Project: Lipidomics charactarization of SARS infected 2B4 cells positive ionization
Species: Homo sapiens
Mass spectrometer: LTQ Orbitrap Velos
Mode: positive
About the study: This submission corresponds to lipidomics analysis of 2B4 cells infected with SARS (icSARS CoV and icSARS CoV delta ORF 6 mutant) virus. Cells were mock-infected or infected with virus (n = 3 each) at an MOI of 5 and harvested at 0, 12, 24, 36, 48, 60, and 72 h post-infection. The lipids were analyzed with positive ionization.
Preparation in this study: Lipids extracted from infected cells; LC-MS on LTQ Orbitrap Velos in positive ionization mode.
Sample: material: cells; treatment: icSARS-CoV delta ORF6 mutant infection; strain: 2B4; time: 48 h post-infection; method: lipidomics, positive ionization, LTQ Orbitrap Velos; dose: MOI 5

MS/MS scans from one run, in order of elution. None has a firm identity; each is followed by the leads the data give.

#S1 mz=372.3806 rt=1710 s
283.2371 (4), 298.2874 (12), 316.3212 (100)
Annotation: Tentative composition C23H50NO2+. This scan alone may not settle the call.

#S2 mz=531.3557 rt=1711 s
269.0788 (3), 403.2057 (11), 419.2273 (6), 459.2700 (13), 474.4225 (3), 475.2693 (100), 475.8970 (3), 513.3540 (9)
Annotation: Tentative composition C32H52O4P+. This scan alone may not settle the call. Much of the strong signal is not assigned to this ion.

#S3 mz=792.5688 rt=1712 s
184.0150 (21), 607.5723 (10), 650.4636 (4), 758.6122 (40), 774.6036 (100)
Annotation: Tentative composition C42H83NO10P+. Much of the strong signal is not assigned to this ion.

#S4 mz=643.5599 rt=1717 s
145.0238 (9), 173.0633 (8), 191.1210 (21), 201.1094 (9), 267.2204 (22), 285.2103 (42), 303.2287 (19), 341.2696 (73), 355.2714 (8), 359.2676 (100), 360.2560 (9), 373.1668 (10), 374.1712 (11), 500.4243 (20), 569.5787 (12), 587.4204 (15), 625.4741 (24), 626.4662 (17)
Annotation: Tentative composition C42H75O4+. This scan alone may not settle the call.

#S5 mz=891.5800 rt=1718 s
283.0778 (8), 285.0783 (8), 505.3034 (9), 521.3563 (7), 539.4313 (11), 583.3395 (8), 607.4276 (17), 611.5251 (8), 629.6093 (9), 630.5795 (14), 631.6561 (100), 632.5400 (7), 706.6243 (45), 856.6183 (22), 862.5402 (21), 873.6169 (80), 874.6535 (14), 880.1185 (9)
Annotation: Tentative composition C47H86O13P+. The selected precursor is its M+2 isotope peak.

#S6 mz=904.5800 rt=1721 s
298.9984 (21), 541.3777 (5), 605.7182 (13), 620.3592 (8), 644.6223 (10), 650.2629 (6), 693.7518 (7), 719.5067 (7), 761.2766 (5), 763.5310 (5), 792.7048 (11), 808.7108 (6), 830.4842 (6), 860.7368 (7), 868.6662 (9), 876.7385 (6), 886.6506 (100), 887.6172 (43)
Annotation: Tentative composition C47H87NO13P+. This scan alone may not settle the call. Much of the strong signal is not assigned to this ion.

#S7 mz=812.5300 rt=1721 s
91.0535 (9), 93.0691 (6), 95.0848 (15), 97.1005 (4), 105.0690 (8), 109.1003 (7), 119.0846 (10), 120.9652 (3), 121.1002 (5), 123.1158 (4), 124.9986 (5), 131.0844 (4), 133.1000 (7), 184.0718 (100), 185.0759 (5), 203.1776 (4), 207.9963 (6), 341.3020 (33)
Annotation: Tentative composition C42H80NNaO10P+. Another ion of the same compound would help confirm this.
Fragment ions: 91.0535 C7H7+ | 93.0691 C7H9+ | 95.0848 C7H11+ | 105.0690 C8H9+ | 109.1003 C8H13+ | 119.0846 C9H11+ | 121.1002 C9H13+ | 133.1000 C10H13+ | 203.1776 C15H23+ | 207.9963 C3H8NNaO6P+ | 341.3020 C21H41O3+

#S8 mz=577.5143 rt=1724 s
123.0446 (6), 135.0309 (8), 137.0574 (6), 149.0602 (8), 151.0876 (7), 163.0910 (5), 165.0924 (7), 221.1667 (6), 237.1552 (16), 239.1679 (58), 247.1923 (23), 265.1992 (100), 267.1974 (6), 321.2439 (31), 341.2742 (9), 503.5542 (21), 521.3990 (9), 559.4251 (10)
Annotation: Ion formula C37H69O4+; adduct and structure open. This scan alone may not settle the call.

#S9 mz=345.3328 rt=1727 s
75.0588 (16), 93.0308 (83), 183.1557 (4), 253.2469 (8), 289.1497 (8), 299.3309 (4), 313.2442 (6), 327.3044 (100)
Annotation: Tentative composition C21H45O3+. This scan alone may not settle the call. Much of the strong signal is not assigned to this ion.

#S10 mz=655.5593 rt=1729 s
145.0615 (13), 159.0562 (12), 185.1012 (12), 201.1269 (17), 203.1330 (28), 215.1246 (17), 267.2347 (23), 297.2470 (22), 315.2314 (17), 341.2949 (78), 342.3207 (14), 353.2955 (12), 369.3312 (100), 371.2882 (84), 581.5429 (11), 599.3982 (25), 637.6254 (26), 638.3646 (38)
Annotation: Ion formula C43H75O4+; adduct and structure open. This scan alone may not settle the call. Much of the strong signal is not assigned to this ion.

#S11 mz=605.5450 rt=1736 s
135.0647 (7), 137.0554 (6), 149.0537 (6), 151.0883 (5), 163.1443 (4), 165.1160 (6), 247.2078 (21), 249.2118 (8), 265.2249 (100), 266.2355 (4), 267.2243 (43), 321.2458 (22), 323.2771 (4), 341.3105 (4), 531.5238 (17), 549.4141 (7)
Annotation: Ion formula C39H73O4+; adduct and structure open. This scan alone may not settle the call.

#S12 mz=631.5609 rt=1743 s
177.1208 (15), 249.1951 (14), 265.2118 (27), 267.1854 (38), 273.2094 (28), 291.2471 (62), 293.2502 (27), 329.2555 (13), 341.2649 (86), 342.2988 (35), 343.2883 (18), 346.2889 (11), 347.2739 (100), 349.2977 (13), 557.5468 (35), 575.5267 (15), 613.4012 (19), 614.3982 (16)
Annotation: Ion formula C41H75O4+; adduct and structure open. This scan alone may not settle the call.

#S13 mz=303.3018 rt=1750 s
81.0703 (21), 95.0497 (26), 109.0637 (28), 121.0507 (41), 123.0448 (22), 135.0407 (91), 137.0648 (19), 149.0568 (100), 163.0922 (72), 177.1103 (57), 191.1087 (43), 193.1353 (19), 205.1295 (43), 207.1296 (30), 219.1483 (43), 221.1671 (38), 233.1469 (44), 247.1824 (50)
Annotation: Ion formula C22H39+; adduct and structure open. This scan alone may not settle the call. Much of the strong signal is not assigned to this ion.

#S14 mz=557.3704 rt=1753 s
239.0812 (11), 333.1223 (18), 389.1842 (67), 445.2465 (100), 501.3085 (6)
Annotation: Candidate ion formulas, none certain: C34H54O4P+ 0.41. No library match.

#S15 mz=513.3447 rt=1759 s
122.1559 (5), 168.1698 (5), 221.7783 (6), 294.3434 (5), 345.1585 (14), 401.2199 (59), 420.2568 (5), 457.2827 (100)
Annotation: Tentative composition C32H50O3P+.
Fragment ions: 345.1585 C20H26O3P+ | 401.2199 C24H34O3P+ | 457.2827 C28H42O3P+ (C4H8 lost)
Chance of each structure for C32H49O3P [M+H]+: CC(C)COp1oc2c(C(C)(C)C)cc(C(C)(C)C)cc2c2cc(C(C)(C)C)cc(C(C)(C)C)c2o1 0.12 | CCCCOp1oc2c(C(C)(C)C)cc(C(C)(C)C)cc2c2cc(C(C)(C)C)cc(C(C)(C)C)c2o1 (in silico) 0.08 | CC(C)COp1oc2c(CC(C)C)cc(CC(C)C)cc2c2cc(CC(C)C)cc(CC(C)C)c2o1 0.04 | something else 0.76

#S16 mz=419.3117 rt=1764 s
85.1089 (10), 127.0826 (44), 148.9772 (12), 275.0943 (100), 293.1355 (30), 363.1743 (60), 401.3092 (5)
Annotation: Ion formula C26H43O4+; adduct and structure open. This scan alone may not settle the call. Much of the strong signal is not assigned to this ion.

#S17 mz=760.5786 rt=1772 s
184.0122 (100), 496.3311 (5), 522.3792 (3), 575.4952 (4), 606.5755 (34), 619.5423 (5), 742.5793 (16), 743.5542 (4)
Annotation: Tentative composition C42H83NO8P+.
Fragment ions: 606.5755 C39H76NO3+

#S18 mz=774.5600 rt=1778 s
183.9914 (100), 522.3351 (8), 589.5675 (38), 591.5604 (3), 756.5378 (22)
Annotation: Likely the lipid PS O-36:2 (C42H80NO9P, [M+H]+). This scan alone may not settle the call.
Fragment ions: 183.9914 C7H5O4P+•

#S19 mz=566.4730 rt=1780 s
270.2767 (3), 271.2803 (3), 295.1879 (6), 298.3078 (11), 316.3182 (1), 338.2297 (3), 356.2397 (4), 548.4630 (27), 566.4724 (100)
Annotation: Tentative composition C34H64NO5+. This scan alone may not settle the call.
Fragment ions: 270.2767 C17H36NO+ | 295.1879 C17H27O4+ | 298.3078 C19H40NO+ | 338.2297 C19H32NO4+ | 356.2397 C19H34NO5+ | 548.4630 C34H62NO4+ (H2O lost) | 566.4724 C34H64NO5+ precursor

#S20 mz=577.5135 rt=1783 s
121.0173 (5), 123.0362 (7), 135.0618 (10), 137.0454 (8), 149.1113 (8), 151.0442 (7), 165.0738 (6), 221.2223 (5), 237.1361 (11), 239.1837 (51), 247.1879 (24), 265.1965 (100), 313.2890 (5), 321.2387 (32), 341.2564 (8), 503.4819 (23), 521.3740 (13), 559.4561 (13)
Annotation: Ion formula C37H69O4+; adduct and structure open. This scan alone may not settle the call.

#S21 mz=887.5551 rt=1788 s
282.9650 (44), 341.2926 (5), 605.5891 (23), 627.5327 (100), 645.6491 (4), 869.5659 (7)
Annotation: Ion C45H85NaO13P+, likely [M+Na]+ of C45H85O13P; structure open. Likely class: Glycerophospholipids. This scan alone may not settle the call.
Fragment ions: 627.5327 C41H71O4+

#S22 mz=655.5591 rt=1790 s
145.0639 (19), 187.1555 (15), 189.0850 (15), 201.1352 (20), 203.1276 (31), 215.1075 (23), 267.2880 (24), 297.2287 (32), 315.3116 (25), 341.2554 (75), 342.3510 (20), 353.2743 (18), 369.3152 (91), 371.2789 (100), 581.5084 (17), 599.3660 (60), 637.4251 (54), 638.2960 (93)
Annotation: Ion formula C43H75O4+; adduct and structure open. This scan alone may not settle the call. Much of the strong signal is not assigned to this ion.

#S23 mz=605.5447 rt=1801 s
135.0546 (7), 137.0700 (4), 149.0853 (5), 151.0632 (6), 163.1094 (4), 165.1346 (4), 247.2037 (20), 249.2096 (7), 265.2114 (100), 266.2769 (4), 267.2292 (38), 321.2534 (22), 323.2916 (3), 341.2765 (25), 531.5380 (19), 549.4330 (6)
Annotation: Tentative composition C39H73O4+.

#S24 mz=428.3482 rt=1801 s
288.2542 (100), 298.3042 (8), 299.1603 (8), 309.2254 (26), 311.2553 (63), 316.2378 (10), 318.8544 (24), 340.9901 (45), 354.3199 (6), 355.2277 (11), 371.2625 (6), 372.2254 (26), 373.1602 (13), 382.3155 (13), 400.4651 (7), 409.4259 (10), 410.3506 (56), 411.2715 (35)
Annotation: Tentative composition C28H46NO2+. This scan alone may not settle the call. Much of the strong signal is not assigned to this ion.

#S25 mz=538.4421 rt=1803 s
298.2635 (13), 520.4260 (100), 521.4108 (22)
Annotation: Tentative composition C32H60NO5+. This scan alone may not settle the call.
